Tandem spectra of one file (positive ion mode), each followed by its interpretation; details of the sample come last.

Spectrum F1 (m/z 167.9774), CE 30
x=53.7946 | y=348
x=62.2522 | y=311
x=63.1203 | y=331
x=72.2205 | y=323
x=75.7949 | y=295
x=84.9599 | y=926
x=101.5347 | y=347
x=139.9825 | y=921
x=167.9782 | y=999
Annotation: Reads as inorganic or metal-containing ion. A better scan would help confirm this. Retention time: 143 s.

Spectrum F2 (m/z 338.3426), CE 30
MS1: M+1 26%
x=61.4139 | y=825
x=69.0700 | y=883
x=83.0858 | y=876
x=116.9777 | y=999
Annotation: Ion formula probably C22H44NO+. Much of the strong signal is not assigned to this ion. Retention time: 136 s.

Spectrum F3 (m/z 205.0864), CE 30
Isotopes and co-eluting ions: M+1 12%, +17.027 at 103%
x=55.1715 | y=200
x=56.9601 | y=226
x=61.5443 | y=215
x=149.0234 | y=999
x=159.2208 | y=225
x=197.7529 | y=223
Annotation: The ion is C12H13O3+. A better scan would help confirm this. Much of the strong signal is not assigned to this ion. Retention time: 136 s.

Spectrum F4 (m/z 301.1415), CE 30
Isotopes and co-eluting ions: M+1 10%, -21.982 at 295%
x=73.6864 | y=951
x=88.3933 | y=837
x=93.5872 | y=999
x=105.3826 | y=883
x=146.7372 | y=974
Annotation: The ion is C16H22NaO4+. This ion alone may not settle the call. Much of the strong signal is not assigned to this ion. Retention time: 142 s.

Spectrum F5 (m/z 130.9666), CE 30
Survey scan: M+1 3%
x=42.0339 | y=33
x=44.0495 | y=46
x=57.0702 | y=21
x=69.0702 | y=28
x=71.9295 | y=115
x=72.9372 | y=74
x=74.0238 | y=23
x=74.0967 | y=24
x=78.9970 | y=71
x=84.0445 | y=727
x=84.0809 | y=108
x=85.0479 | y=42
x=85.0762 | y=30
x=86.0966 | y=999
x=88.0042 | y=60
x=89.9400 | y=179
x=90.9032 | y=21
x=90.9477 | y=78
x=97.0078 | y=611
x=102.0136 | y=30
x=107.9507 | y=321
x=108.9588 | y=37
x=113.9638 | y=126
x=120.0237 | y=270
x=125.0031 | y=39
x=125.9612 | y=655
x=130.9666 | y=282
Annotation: Unassigned. Retention time: 136 s.

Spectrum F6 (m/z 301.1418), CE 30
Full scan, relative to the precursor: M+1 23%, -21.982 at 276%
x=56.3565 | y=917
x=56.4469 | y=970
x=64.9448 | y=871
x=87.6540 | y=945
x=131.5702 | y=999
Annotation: The ion is C16H22NaO4+. This ion alone may not settle the call. Much of the strong signal is not assigned to this ion. Retention time: 138 s.

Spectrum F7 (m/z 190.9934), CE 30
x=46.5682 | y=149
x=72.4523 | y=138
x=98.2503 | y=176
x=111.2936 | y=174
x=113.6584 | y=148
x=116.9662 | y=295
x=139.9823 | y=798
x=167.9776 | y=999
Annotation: Reads as inorganic or metal-containing ion. Retention time: 142 s.

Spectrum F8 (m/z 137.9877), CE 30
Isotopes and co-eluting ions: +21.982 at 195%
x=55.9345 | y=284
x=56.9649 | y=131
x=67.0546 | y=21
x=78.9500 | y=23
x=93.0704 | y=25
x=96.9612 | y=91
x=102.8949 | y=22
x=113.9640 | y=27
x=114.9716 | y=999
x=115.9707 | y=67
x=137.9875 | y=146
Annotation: Reads as inorganic or metal-containing ion. Retention time: 142 s.

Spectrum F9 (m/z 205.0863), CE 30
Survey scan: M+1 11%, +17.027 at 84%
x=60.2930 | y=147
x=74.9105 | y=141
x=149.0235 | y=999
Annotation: The ion is C12H13O3+. A better scan would help confirm this. Retention time: 140 s.
Fragment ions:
  149.0235 C8H5O3+ loss of C4H8

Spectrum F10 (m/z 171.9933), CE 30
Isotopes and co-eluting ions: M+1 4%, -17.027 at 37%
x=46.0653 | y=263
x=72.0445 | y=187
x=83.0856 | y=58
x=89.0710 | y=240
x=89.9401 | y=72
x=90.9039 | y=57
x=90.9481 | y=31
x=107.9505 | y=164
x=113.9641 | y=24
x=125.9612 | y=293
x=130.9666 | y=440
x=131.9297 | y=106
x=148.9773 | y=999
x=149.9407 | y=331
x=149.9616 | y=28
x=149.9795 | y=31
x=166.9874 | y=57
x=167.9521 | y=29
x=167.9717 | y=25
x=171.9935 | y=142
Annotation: Reads as inorganic or metal-containing ion. Retention time: 133 s.

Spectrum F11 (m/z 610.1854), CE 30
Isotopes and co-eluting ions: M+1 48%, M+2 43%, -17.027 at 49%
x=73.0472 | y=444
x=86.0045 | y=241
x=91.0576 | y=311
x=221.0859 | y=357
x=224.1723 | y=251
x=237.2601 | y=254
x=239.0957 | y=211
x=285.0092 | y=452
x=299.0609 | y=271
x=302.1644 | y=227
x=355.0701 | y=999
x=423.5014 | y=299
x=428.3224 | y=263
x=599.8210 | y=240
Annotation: Reads as siloxane background ion. A better scan would help confirm this. Retention time: 140 s.

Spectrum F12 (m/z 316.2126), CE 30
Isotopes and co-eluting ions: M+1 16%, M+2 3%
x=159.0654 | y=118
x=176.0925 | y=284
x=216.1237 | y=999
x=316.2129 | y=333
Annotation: [M+H]+ of C16H29NO5; best candidate, uncertain: COC(=O)CCC(=O)OCCN1C(C)(C)CC(O)CC1(C)C. Retention time: 138 s.
Structure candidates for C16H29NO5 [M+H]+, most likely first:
  COC(=O)CCC(=O)OCCN1C(C)(C)CC(O)CC1(C)C, p=0.64
  C=C(CC(=O)OC)OOCCN1C(C)(C)CC(O)CC1(C)C, p=0.06
  COC(=O)CCC(=O)OCCN1C(C)(C)CCC(O)C1(C)C, p=0.03
  not listed, p=0.27
Fragment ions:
  159.0654 C7H11O4+ loss of C9H19NO
  176.0925 C7H14NO4+ loss of C9H16O
  216.1237 C10H18NO4+ loss of C6H12O
  316.2129 C16H30NO5+ precursor

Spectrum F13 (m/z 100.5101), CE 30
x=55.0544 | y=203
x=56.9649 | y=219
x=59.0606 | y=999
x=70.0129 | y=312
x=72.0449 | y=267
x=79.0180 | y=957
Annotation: No annotation. Retention time: 133 s.

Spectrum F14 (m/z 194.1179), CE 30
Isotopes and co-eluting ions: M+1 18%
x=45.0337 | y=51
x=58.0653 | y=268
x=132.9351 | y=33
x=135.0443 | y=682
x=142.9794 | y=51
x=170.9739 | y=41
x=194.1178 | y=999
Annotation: [M]+ of C11H16NO2; best candidate, uncertain: (4-carboxyphenyl)methyl-trimethylazanium, C[N+](C)(C)Cc1ccc(C(=O)O)cc1. Retention time: 143 s.
Structure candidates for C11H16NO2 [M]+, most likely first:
  (4-carboxyphenyl)methyl-trimethylazanium, C[N+](C)(C)Cc1ccc(C(=O)O)cc1, p=0.56
  (3-carboxyphenyl)methyl-trimethylazanium, C[N+](C)(C)Cc1cccc(C(=O)O)c1, p=0.06
  not listed, p=0.38
Fragment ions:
  45.0337 C2H5O+ loss of C9H11NO
  58.0653 C3H8N+ loss of C8H8O2
  135.0443 C8H7O2+ loss of C3H9N
  194.1178 C11H16NO2+ precursor

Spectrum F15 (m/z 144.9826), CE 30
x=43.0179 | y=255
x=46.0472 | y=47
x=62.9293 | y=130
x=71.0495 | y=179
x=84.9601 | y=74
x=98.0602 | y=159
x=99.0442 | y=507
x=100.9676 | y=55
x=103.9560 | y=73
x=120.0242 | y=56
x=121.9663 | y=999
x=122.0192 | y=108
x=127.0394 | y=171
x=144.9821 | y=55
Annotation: Reads as inorganic or metal-containing ion. A better scan would help confirm this. The spectrum may be mixed. Retention time: 134 s.

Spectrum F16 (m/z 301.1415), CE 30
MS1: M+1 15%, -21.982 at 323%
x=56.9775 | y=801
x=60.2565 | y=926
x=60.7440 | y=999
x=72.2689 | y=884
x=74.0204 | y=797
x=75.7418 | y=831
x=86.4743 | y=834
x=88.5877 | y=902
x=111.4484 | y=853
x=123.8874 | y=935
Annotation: The ion is C16H22NaO4+. This ion alone may not settle the call. Much of the strong signal is not assigned to this ion. Retention time: 133 s.

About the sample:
Species: Chryseobacterium timonianum
Mass spectrometer: Thermo Orbitrap Exploris 120
Group: psychrophile
Method: positive ion mode
Treatment: psychrophilic isolate inoculated, 6.5 C for 10 days
Strain: isolate G5
Material: sterilized milk culture
This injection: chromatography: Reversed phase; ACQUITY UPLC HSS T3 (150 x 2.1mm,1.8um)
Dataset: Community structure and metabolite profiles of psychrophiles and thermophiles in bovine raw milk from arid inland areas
